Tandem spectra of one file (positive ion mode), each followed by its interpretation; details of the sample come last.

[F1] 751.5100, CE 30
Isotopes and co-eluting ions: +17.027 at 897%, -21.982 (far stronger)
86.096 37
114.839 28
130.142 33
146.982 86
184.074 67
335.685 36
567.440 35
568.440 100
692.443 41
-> Tentatively the lipid PC 32:3 (C40H74NO8P, [M+Na]+). What was isolated is the M+1 isotope of that ion. Elutes at 7.9 min.

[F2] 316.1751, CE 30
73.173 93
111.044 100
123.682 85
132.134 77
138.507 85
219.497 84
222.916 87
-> Ion formula probably C15H26NO6+. A better scan would help confirm this. Much of the strong signal is not assigned to this ion. The spectrum may be mixed. Elutes at 8.0 min.

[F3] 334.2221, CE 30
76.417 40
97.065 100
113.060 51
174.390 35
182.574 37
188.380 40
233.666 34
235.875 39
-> Composition C16H32NO6+; not identified further. Much of the strong signal is not assigned to this ion. The spectrum may be mixed. Elutes at 8.0 min.

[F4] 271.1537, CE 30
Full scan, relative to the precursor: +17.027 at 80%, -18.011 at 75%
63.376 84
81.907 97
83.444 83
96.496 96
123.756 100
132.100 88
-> Ion formula probably C14H23O5+. This ion alone may not settle the call. Much of the strong signal is not assigned to this ion. Elutes at 8.0 min.

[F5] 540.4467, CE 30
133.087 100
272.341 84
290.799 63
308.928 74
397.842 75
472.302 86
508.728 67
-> Composition C28H62NO8+; not identified further. A better scan would help confirm this. Much of the strong signal is not assigned to this ion. Elutes at 8.0 min.

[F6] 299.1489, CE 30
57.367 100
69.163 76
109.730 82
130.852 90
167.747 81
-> Ion formula probably C15H23O6+. This ion alone may not settle the call. Much of the strong signal is not assigned to this ion. The spectrum may be mixed. Elutes at 7.9 min.

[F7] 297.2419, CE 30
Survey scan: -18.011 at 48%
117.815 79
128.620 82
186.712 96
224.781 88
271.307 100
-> Ion formula probably C18H33O3+. A better scan would help confirm this. Much of the strong signal is not assigned to this ion. Elutes at 8.0 min.

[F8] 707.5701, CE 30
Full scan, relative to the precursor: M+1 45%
184.073 100 C5H15NO4P+
-> Ion formula probably C38H80N2O7P+. Elutes at 8.0 min.

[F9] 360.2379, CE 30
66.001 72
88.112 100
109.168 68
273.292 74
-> Ion formula probably C18H34NO6+. A better scan would help confirm this. Much of the strong signal is not assigned to this ion. The spectrum may be mixed. Elutes at 8.0 min.

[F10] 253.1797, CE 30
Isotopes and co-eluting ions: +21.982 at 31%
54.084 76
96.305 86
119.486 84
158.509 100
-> Composition C15H25O3+; not identified further. A better scan would help confirm this. Much of the strong signal is not assigned to this ion. Elutes at 8.0 min.

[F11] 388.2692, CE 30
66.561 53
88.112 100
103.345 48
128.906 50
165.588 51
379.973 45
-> Ion formula probably C20H38NO6+. A better scan would help confirm this. Much of the strong signal is not assigned to this ion. The spectrum may be mixed. Elutes at 8.0 min.

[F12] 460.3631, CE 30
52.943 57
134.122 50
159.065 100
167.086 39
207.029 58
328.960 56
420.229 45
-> Composition C25H50NO6+; not identified further. A better scan would help confirm this. Much of the strong signal is not assigned to this ion. The spectrum may be mixed. Elutes at 7.9 min.

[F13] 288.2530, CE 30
55.380 31
88.076 50 C4H10NO+
106.059 27
106.086 100 C4H12NO2+
168.774 29
-> C16H34NO3+; most likely C16H33NO3 as [M+H]+. No structure assigned. Elutes at 8.0 min.
Structure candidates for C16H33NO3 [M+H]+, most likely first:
- Lauryl diethanolamide, CCCCCCCCCCCC(=O)N(CCO)CCO 0.32
- none of these 0.68

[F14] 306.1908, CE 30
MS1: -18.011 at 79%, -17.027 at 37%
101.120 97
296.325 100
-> Composition C14H28NO6+; not identified further. A better scan would help confirm this. Much of the strong signal is not assigned to this ion. Elutes at 8.0 min.

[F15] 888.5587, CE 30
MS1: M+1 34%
110.700 12
184.073 100 C5H15NO4P+
327.294 13
-> Ion formula probably C46H83NO13P+. A better scan would help confirm this. Elutes at 8.0 min.

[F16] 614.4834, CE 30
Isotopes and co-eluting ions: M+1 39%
89.060 72 C4H9O2+
123.954 28
133.086 100 C6H13O3+
140.819 32
241.776 28
267.753 32
-> Ion formula probably C31H68NO10+. Elutes at 8.0 min.
Structure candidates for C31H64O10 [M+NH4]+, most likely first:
- CCCCCCCCCCCCCOCCOCCOCCOCCOCCOCCOCCOCCOCCO 0.16
- none of these 0.84

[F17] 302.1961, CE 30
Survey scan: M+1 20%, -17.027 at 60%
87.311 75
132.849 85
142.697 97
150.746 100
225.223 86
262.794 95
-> Composition C15H28NO5+; not identified further. A better scan would help confirm this. Much of the strong signal is not assigned to this ion. Elutes at 7.9 min.

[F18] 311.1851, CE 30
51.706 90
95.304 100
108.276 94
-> Ion formula probably C17H27O5+. This ion alone may not settle the call. Much of the strong signal is not assigned to this ion. The spectrum may be mixed. Elutes at 7.9 min.

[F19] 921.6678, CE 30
184.073 100 C5H15NO4P+
276.330 3
289.690 4
300.013 7
301.013 9
302.008 5
371.107 3
502.330 10 C33H44NO3+
524.319 5
804.562 5
-> Probably PC 44:7;O, C52H90NO9P, as [M+NH4]+. The spectrum may be mixed. Elutes at 8.0 min.

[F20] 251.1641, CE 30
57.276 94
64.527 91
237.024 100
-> Ion formula probably C15H23O3+. A better scan would help confirm this. Much of the strong signal is not assigned to this ion. Elutes at 7.9 min.

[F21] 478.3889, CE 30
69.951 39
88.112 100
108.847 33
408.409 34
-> Ion formula probably C29H52NO4+. Much of the strong signal is not assigned to this ion. The spectrum may be mixed. Elutes at 7.9 min.

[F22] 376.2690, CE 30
99.044 100 C5H7O2+
113.059 69 C6H9O2+
123.116 67 C9H15+
243.912 65
-> Ion formula probably C19H38NO6+. The spectrum may be mixed. Elutes at 7.9 min.

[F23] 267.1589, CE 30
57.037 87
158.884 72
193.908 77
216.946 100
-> Composition C15H23O4+; not identified further. A better scan would help confirm this. Much of the strong signal is not assigned to this ion. Elutes at 8.0 min.

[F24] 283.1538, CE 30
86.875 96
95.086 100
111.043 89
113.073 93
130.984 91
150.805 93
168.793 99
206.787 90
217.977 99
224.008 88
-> Ion formula probably C15H23O5+. Much of the strong signal is not assigned to this ion. The spectrum may be mixed. Elutes at 7.9 min.

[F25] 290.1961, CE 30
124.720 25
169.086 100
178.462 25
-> Ion formula probably C14H28NO5+. A better scan would help confirm this. Much of the strong signal is not assigned to this ion. The spectrum may be mixed. Elutes at 7.9 min.

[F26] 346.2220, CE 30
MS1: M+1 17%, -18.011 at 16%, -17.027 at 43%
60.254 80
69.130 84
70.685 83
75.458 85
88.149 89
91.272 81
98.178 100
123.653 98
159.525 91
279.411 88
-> Ion formula probably C17H32NO6+. A better scan would help confirm this. Much of the strong signal is not assigned to this ion. Elutes at 8.0 min.

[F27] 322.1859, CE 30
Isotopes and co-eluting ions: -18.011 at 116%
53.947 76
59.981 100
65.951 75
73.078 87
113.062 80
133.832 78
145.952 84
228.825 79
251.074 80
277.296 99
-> Ion formula probably C14H28NO7+. A better scan would help confirm this. Much of the strong signal is not assigned to this ion. Elutes at 7.9 min.

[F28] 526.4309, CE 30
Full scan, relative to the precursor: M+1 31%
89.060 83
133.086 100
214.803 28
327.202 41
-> Ion formula probably C27H60NO8+. Likely class: Organooxygen compounds. Elutes at 7.9 min.

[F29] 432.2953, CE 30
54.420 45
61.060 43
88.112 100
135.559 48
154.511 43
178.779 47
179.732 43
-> Ion formula probably C22H42NO7+. A better scan would help confirm this. Much of the strong signal is not assigned to this ion. The spectrum may be mixed. Elutes at 8.0 min.

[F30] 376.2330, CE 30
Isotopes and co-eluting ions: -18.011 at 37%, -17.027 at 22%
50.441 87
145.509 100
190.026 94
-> Ion formula probably C18H34NO7+. A better scan would help confirm this. Much of the strong signal is not assigned to this ion. Elutes at 8.0 min.

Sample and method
Organism: Caenorhabditis elegans
Instrument: Thermo Orbitrap ID-X Tribrid
Material: whole worms (day 1 adults)
Medium: NGM plates with OP50, 51 mM NaCl
Time: day 1 adult
Genotype: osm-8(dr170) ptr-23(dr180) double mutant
Method: positive mode lipidomics, C18
Sample metadata: sample source: C.Elegans tissue
Data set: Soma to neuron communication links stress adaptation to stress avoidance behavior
